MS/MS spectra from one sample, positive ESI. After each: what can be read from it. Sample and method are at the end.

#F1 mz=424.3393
[{85.0277, 872}(C4H5O2+) {93.0688, 61}(C7H9+) {95.0848, 71}(C7H11+) {97.0637, 65}(C6H9O+) {105.0689, 87}(C8H9+) {107.0852, 56}(C8H11+) {109.1005, 97}(C8H13+) {121.1007, 147}(C9H13+) {123.0804, 64}(C8H11O+) {123.1129, 61} {133.0997, 123}(C10H13+) {144.1017, 165}(C7H14NO2+) {145.1005, 63}(C11H13+) {147.1153, 62}(C11H15+) {149.0948, 999}(C10H13O+) {150.0986, 122} {151.0744, 69}(C9H11O2+) {159.1165, 62}(C12H15+) {161.1307, 91}(C12H17+) {163.0719, 60} {175.1112, 63}(C12H15O+) {189.1267, 115}(C13H17O+) {245.1142, 61} {317.1762, 150} {335.1860, 137} {353.1971, 72} {409.2727, 113} {424.3394, 733}(precursor)]
Annotation: The ion is C25H46NO4+. Likely class: Fatty Acyls. This scan alone may not settle the call. tR 6.6 min.

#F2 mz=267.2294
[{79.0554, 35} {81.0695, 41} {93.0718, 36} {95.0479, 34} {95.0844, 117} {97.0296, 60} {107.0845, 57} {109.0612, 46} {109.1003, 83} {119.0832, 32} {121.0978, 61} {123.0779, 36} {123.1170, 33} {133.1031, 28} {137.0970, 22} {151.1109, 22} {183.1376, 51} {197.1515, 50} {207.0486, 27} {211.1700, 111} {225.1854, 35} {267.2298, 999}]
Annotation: Formula candidates: C17H31O2+ (score 0.60, explains 77%). Assuming C17H31O2+: main product ions: 225.1854 C14H25O2+, 211.1700 C13H23O2+, 197.1515 C12H21O2+, 183.1376 C11H19O2+, 151.1109 C10H15O+, 137.0970 C9H13O+, 123.1170 C9H15+, 123.0779 C8H11O+, 119.0832 C9H11+, 109.1003 C8H13+, 107.0845 C8H11+, 97.0296 C5H5O2+, 95.0844 C7H11+, 95.0479 C6H7O+, 81.0695 C6H9+, 79.0554 C6H7+. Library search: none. tR 6.9 min.

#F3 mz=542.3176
[{104.1066, 453}(C5H14NO+) {107.0865, 111}(C8H11+) {109.0999, 124} {123.0414, 196}(C5H8NaO2+) {123.0774, 113}(C6H12NaO+) {139.0733, 92} {146.9787, 164} {147.1139, 171} {151.0740, 121} {161.1318, 131}(C12H17+) {181.0813, 182}(C8H14NaO3+) {184.0719, 417} {193.0834, 101} {193.1203, 156} {195.0974, 99}(C9H16NaO3+) {209.0767, 136}(C9H14NaO4+) {221.1141, 91} {229.1429, 121}(C12H21O4+) {237.1063, 126}(C11H18NaO4+) {251.1231, 138}(C12H20NaO4+) {267.1219, 113} {295.1526, 97} {333.2010, 95}(C18H30NaO4+) {337.2725, 122} {483.2462, 999}(C23H41NaO7P+ (loss of C3H9N)) {484.2523, 288} {539.3524, 112} {542.3156, 215}(precursor)]
Annotation: Tentatively the lipid LPC 18:2 (C26H50NO7P, [M+Na]+). tR 6.5 min.

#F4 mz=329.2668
[{67.0541, 145}(C5H7+) {79.0533, 277}(C6H7+) {81.0695, 594}(C6H9+) {93.0699, 219}(C7H9+) {95.0850, 999}(C7H11+) {97.0632, 177}(C6H9O+) {97.1020, 144}(C7H13+) {105.0693, 317}(C8H9+) {107.0850, 326}(C8H11+) {109.1004, 508}(C8H13+) {119.0849, 295}(C9H11+) {121.1005, 642}(C9H13+) {123.0794, 149}(C8H11O+) {123.1157, 183}(C9H15+) {131.0836, 364}(C10H11+) {133.1006, 270}(C10H13+) {135.0799, 141}(C9H11O+) {135.1159, 300}(C10H15+) {137.0937, 241}(C9H13O+) {139.1102, 194}(C9H15O+) {145.0994, 161}(C11H13+) {147.1151, 152}(C11H15+) {149.1303, 214}(C11H17+) {159.1146, 232}(C12H15+) {161.1331, 171}(C12H17+) {261.2168, 166} {279.2301, 211}(C18H31O2+ (loss of CH6O2)) {312.3260, 242}]
Annotation: Tentatively the lipid FA 18:1;O2 methyl ester (C19H36O4, [M+H]+). tR 6.5 min.

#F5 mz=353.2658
[{67.0546, 31} {81.0699, 56}(C6H9+) {93.0681, 48}(C7H9+) {95.0484, 54}(C6H7O+) {95.0847, 108}(C7H11+) {105.0694, 34} {107.0854, 32} {109.0984, 33} {123.0431, 999}(C7H7O2+) {123.0800, 37} {124.0449, 48} {133.1013, 63}(C10H13+) {135.1182, 60} {137.0592, 81}(C8H9O2+) {147.1150, 54}(C11H15+) {149.0578, 63}(C9H9O2+) {151.0742, 34} {159.1152, 28} {161.0985, 28} {161.1319, 27} {163.0739, 68}(C10H11O2+) {209.0798, 41} {223.0889, 42} {293.1393, 30} {305.2413, 63} {333.2390, 128} {351.1765, 30} {353.2618, 44}]
Annotation: Best ion formula, uncertain: C21H37O4+. tR 6.6 min.

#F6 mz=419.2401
[{81.0700, 118}(C6H9+) {93.0697, 154}(C7H9+) {95.0847, 238}(C7H11+) {107.0844, 180}(C8H11+) {109.1005, 227}(C8H13+) {121.1012, 182}(C9H13+) {123.1154, 106}(C9H15+) {133.1002, 214}(C10H13+) {135.1140, 198} {145.1009, 121}(C11H13+) {147.1164, 203}(C11H15+) {149.0946, 340}(C10H13O+) {149.1310, 231}(C11H17+) {163.1485, 139}(C12H19+) {173.1304, 147}(C13H17+) {175.0711, 114} {175.1460, 113}(C13H19+) {181.0837, 105}(C10H13O3+) {182.0561, 113} {191.0680, 160}(C11H11O3+) {195.0994, 111}(C11H15O3+) {197.0797, 999}(C10H13O4+) {201.1616, 213}(C15H21+) {215.1763, 116}(C16H23+) {255.2082, 117}(C19H27+) {275.1297, 120} {399.3224, 268} {417.2586, 130}]
Annotation: The ion is C24H35O6+. This scan alone may not settle the call. tR 6.9 min.

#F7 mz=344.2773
[{79.0526, 174}(C6H7+) {83.0861, 181}(C6H11+) {95.0859, 276}(C7H11+) {97.0643, 119}(C6H9O+) {97.1008, 436}(C7H13+) {99.0813, 246}(C6H11O+) {107.0853, 563}(C8H11+) {109.1006, 263}(C8H13+) {111.0788, 125}(C7H11O+) {123.1145, 91}(C9H15+) {125.0947, 999}(C8H13O+) {135.0791, 336}(C9H11O+) {135.1158, 280}(C10H15+) {137.0952, 93}(C9H13O+) {139.1122, 90}(C9H15O+) {147.1148, 131}(C11H15+) {151.1091, 241}(C10H15O+) {153.0893, 290}(C9H13O2+) {157.1215, 205}(C9H17O2+) {159.1162, 95}(C12H15+) {161.1322, 93}(C12H17+) {163.1464, 112}(C12H19+) {185.1174, 254}(C10H17O3+) {203.1250, 172}(C10H19O4+) {261.2191, 123}(C18H29O+ (loss of CH9NO3)) {277.2133, 417}(C18H29O2+ (loss of CH9NO2)) {278.2171, 91} {279.2302, 115}(C18H31O2+ (loss of CH7NO2))]
Annotation: Best ion formula, uncertain: C19H38NO4+. tR 6.5 min.

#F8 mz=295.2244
[{67.0541, 197}(C5H7+) {79.0542, 444}(C6H7+) {81.0332, 734}(C5H5O+) {81.0697, 704}(C6H9+) {83.0487, 253}(C5H7O+) {83.0855, 180}(C6H11+) {91.0543, 505}(C7H7+) {93.0693, 450}(C7H9+) {95.0481, 567}(C6H7O+) {95.0849, 400}(C7H11+) {105.0685, 414}(C8H9+) {107.0850, 581}(C8H11+) {109.0635, 286}(C7H9O+) {109.0999, 420}(C8H13+) {119.0844, 375}(C9H11+) {121.0998, 246}(C9H13+) {123.0791, 169}(C8H11O+) {125.0942, 215}(C8H13O+) {133.0999, 550}(C10H13+) {135.1149, 158}(C10H15+) {145.0998, 150}(C11H13+) {147.1141, 272} {151.1105, 999}(C10H15O+) {161.1308, 230}(C12H17+) {165.1262, 872}(C11H17O+) {171.1164, 166} {179.1426, 195}(C12H19O+) {277.2139, 367}(C18H29O2+ (loss of H2O))]
Annotation: Likely the lipid FA 18:3;O (C18H30O3, [M+H]+). tR 6.8 min.

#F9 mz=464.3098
[{97.0646, 115}(C6H9O+) {101.0594, 71}(C5H9O2+) {119.0851, 85}(C9H11+) {121.0593, 76} {121.0982, 112} {123.0386, 130} {123.0809, 114}(C8H11O+) {147.1153, 89}(C11H15+) {149.0934, 259} {155.0098, 163}(C3H8O5P+) {163.0732, 74}(C10H11O2+) {165.0895, 141}(C10H13O2+) {175.1106, 133}(C12H15O+) {179.1028, 76} {181.0802, 83} {191.1077, 77}(C12H15O2+) {193.0822, 143} {197.0757, 97} {199.1492, 72}(C15H19+) {209.0775, 87} {255.1174, 80} {292.2981, 999}(C20H38N+) {293.3005, 224} {310.3082, 272}(C20H40NO+) {311.3099, 90} {447.3001, 74} {461.2886, 94} {464.3035, 125}]
Annotation: Likely the lipid LPE O-18:2 (C23H46NO6P, [M+H]+). tR 6.9 min.

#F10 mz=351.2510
[{67.0541, 156}(C5H7+) {79.0544, 256}(C6H7+) {81.0679, 311}(C6H9+) {91.0540, 206}(C7H7+) {93.0695, 514}(C7H9+) {95.0846, 512}(C7H11+) {105.0688, 148}(C8H9+) {107.0852, 403}(C8H11+) {109.1015, 366}(C8H13+) {119.0845, 303}(C9H11+) {121.0990, 272}(C9H13+) {123.0803, 131}(C8H11O+) {123.1166, 193}(C9H15+) {131.0845, 229}(C10H11+) {133.1001, 287}(C10H13+) {135.1163, 329}(C10H15+) {145.1004, 174}(C11H13+) {147.1172, 251}(C11H15+) {149.1314, 264}(C11H17+) {151.1102, 282}(C10H15O+) {159.1163, 145}(C12H15+) {161.1330, 268}(C12H17+) {163.1462, 182}(C12H19+) {165.0904, 123}(C10H13O2+) {179.0336, 999} {179.1404, 123}(C12H19O+) {261.2209, 447}(C18H29O+ (loss of C3H6O3)) {307.2632, 125}(C20H35O2+ (loss of CO2))]
Annotation: Best ion formula, uncertain: C21H35O4+. This ion alone may not settle the call. tR 6.4 min.

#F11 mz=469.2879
[{95.0832, 38} {98.9840, 369}(H4O4P+) {107.0854, 40}(C8H11+) {113.0610, 37} {119.0832, 27} {121.0622, 39} {121.0999, 30} {123.0412, 82} {123.0815, 55}(C8H11O+) {123.1151, 43}(C9H15+) {133.0983, 31} {135.1163, 39} {149.0915, 39} {149.1315, 41}(C11H17+) {155.0086, 999}(C3H8O5P+) {156.0124, 37} {165.0898, 41}(C10H13O2+) {173.0200, 97}(C3H10O6P+) {179.1023, 57} {181.0809, 65} {193.0812, 35} {209.0778, 83}(C11H13O4+) {223.0936, 46}(C12H15O4+) {229.0429, 66} {235.1273, 31} {255.1187, 32} {265.1011, 30} {467.2603, 35}]
Annotation: Tentatively the lipid LPG O-16:1 (C22H45O8P, [M+H]+). tR 6.9 min.

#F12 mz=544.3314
[{86.0958, 58}(C5H12N+) {95.0829, 50} {99.0436, 44}(C5H7O2+) {104.1061, 179}(C5H14NO+) {123.0405, 124}(C5H8NaO2+) {123.0775, 52}(C6H12NaO+) {146.9801, 219}(C2H5NaO4P+) {169.0826, 64}(C7H14NaO3+) {181.0808, 57}(C8H14NaO3+) {193.0831, 48} {195.1003, 49} {209.0751, 85}(C9H14NaO4+) {223.0948, 55} {251.1232, 64}(C12H20NaO4+) {255.1177, 45} {267.1182, 68} {281.1356, 39} {317.1978, 42} {323.1857, 41} {339.2905, 152} {340.2912, 44} {341.1510, 52}(C15H27NaO5P+) {485.2591, 999}(C23H43NaO7P+ (loss of C3H9N)) {486.2630, 315} {487.2651, 62} {541.2499, 40} {541.2862, 44} {544.3290, 240}(precursor)]
Annotation: Ion C26H52NNaO7P+, likely [M+Na]+ of C26H52NO7P; structure open. Likely class: Glycerophospholipids. tR 6.8 min.

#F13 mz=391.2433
[{81.0707, 31}(C6H9+) {95.0867, 25}(C7H11+) {97.0635, 32} {99.0439, 17}(C5H7O2+) {105.0702, 22}(C8H9+) {119.0835, 24} {121.0984, 32} {123.0788, 26} {126.0217, 18} {129.0690, 17}(C10H9+) {134.9412, 31} {145.1008, 28}(C11H13+) {147.1160, 29}(C11H15+) {151.0739, 26} {151.1093, 21} {152.9536, 19} {161.1314, 22}(C12H17+) {165.0541, 157}(C9H9O3+) {173.1336, 26}(C13H17+) {203.0987, 20} {205.0878, 25} {295.1976, 36} {309.2176, 19} {313.1959, 30}(C15H30NaO5+ (loss of C6H6)) {327.2150, 27} {331.2182, 39} {335.1978, 18} {391.2434, 999}(precursor)]
Annotation: Ion C21H36NaO5+, likely [M+Na]+ of C21H36O5; structure open. This scan alone may not settle the call. tR 6.4 min.
Candidates for C21H36O5 [M+Na]+, with the chance of each: Beta-Cortol, CC12CCC(O)CC1CCC1C2C(O)CC2(C)C1CCC2(O)C(O)CO: 0.12; COC(=O)C=C(C)CCC1(O)C(C)CCC2C(C)(C)C(O)C(O)CC21C: 0.04; not listed: 0.84

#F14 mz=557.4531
[{95.0851, 64}(C7H11+) {97.0644, 52}(C6H9O+) {105.0686, 66}(C8H9+) {109.1009, 69}(C8H13+) {119.0853, 60}(C9H11+) {131.0851, 63}(C10H11+) {133.0999, 43}(C10H13+) {137.0564, 59} {145.0998, 51}(C11H13+) {161.1315, 102}(C12H17+) {173.1304, 49}(C13H17+) {175.1464, 97}(C13H19+) {181.0843, 51}(C10H13O3+) {185.1321, 42}(C14H17+) {187.1456, 71}(C14H19+) {189.1627, 83}(C14H21+) {201.1620, 42}(C15H21+) {211.1435, 49} {231.2090, 59}(C17H27+) {279.2275, 92}(C18H31O2+) {303.2269, 45}(C20H31O2+) {317.2446, 56}(C21H33O2+) {325.2461, 51} {415.3566, 46}(C28H47O2+) {521.4355, 113}(C36H57O2+ (loss of 2 H2O)) {539.4415, 176}(C36H59O3+ (loss of H2O)) {540.4469, 53} {557.4525, 999}(precursor)]
Annotation: Best ion formula, uncertain: C36H61O4+. tR 6.6 min.

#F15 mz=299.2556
[{67.0544, 97}(C5H7+) {69.0695, 198}(C5H9+) {79.0545, 147}(C6H7+) {81.0696, 609}(C6H9+) {83.0849, 368}(C6H11+) {91.0537, 197}(C7H7+) {93.0695, 351}(C7H9+) {95.0851, 999}(C7H11+) {97.0643, 179}(C6H9O+) {97.1005, 321}(C7H13+) {105.0690, 255}(C8H9+) {107.0848, 382}(C8H11+) {109.1004, 556}(C8H13+) {111.0797, 115}(C7H11O+) {111.1155, 103}(C8H15+) {119.0843, 419}(C9H11+) {121.1007, 341}(C9H13+) {123.1165, 215}(C9H15+) {133.1002, 443}(C10H13+) {135.1156, 382}(C10H15+) {137.0946, 100}(C9H13O+) {147.1153, 435}(C11H15+) {149.1309, 231}(C11H17+) {161.1304, 255}(C12H17+) {163.1470, 211}(C12H19+) {165.1269, 99} {175.1477, 189} {245.2243, 104}(C18H29+ (loss of 3 H2O))]
Annotation: Tentatively the lipid FA 16:1;O ethyl ester (C18H34O3, [M+H]+). tR 6.7 min.

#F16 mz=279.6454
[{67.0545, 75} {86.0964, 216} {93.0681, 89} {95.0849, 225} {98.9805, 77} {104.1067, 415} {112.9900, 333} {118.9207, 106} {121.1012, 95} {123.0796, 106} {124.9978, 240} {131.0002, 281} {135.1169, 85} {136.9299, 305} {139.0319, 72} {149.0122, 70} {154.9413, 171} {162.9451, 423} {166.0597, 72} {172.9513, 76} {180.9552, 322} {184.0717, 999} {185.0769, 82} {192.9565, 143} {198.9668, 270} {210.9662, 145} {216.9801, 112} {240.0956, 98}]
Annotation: Fragments with one fitting formula: 67.0545 C5H7+. No confident formula. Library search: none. tR 6.4 min.

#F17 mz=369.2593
[{79.0533, 157}(C6H7+) {93.0699, 388}(C7H9+) {95.0495, 154}(C6H7O+) {95.0856, 338}(C7H11+) {99.0811, 165}(C6H11O+) {105.0676, 219}(C8H9+) {107.0862, 209}(C8H11+) {109.0630, 134}(C7H9O+) {109.0993, 225}(C8H13+) {119.0855, 146}(C9H11+) {121.0997, 176}(C9H13+) {123.0800, 139}(C8H11O+) {133.1003, 192}(C10H13+) {135.1152, 228}(C10H15+) {145.0993, 234}(C11H13+) {147.1153, 216}(C11H15+) {149.1315, 237}(C11H17+) {151.1099, 999}(C10H15O+) {152.1122, 124} {161.1307, 335}(C12H17+) {163.1093, 269}(C11H15O+) {165.1270, 232}(C11H17O+) {167.1052, 143}(C10H15O2+) {173.1310, 128}(C13H17+) {175.1476, 141}(C13H19+) {179.1414, 396}(C12H19O+) {214.1330, 149} {277.2132, 326}(C18H29O2+ (loss of C3H8O3))]
Annotation: Tentatively the lipid MG 18:3;O (C21H36O5, [M+H]+). tR 6.4 min.

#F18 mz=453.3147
[{95.0856, 36}(C7H11+) {97.0649, 24}(C6H9O+) {107.0861, 25}(C8H11+) {109.1000, 78} {115.0354, 193}(C3H8NaO3+) {119.0849, 25}(C9H11+) {123.0419, 71} {123.0792, 29} {133.1008, 28}(C10H13+) {135.0794, 28}(C9H11O+) {135.1166, 39}(C10H15+) {137.0555, 31}(C6H10NaO2+) {137.0950, 42}(C9H13O+) {149.0950, 31}(C10H13O+) {149.1291, 45} {165.0901, 103}(C10H13O2+) {179.1019, 49}(C9H16NaO2+) {181.0824, 30}(C8H14NaO3+) {193.0793, 31} {197.0774, 29}(C8H14NaO4+) {203.1037, 24} {203.1759, 25} {205.1191, 36} {207.0977, 34}(C10H16NaO3+) {325.1603, 31}(C15H26NaO6+) {357.2736, 52} {397.2642, 25} {453.3137, 999}(precursor)]
Annotation: Best ion formula, uncertain: C24H46NaO6+. This scan alone may not settle the call. tR 6.9 min.
Candidates for C24H46O6 [M+Na]+, with the chance of each: Sorbitan stearate, CCCCCCCCCCCCCCCCCC(=O)OCC(O)C1OCC(O)C1O: 0.20; not listed: 0.80

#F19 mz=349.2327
[{69.0698, 40}(C5H9+) {81.0715, 60} {93.0676, 51}(C7H9+) {95.0855, 41}(C7H11+) {97.0640, 50}(C6H9O+) {107.0847, 39}(C8H11+) {111.0449, 39}(C6H7O2+) {121.0286, 41}(C7H5O2+) {123.0802, 115}(C8H11O+) {123.1158, 51}(C9H15+) {139.1126, 41}(C9H15O+) {145.0976, 40} {159.1147, 46}(C12H15+) {181.1205, 37}(C11H17O2+) {195.1390, 41}(C12H19O2+) {209.1149, 85}(C12H17O3+) {223.1713, 54} {235.1284, 53} {247.1325, 40}(C15H19O3+) {279.2655, 36} {291.2272, 55}(C19H31O2+ (loss of C2H2O2)) {307.2609, 159} {333.1458, 58} {335.1656, 67} {335.2578, 94} {347.1854, 48} {347.2515, 65} {349.2316, 999}(precursor)]
Annotation: Best ion formula, uncertain: C21H33O4+. This scan alone may not settle the call. tR 6.8 min.
Candidates for C21H32O4 [M+H]+, with the chance of each: Protomycinolide IV, CCC1OC(=O)C=CC(C)C(O)C(C)CC(C)C(=O)C=CC=CC1C: 0.11; not listed: 0.89

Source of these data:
Organism: Mus musculus
MS platform: maXis
Preparation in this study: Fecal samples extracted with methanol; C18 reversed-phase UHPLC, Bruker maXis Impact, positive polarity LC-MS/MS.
Material: feces
Method: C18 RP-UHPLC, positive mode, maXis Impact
Extract: methanol
Data set: SEED Mouse Fecal
MassIVE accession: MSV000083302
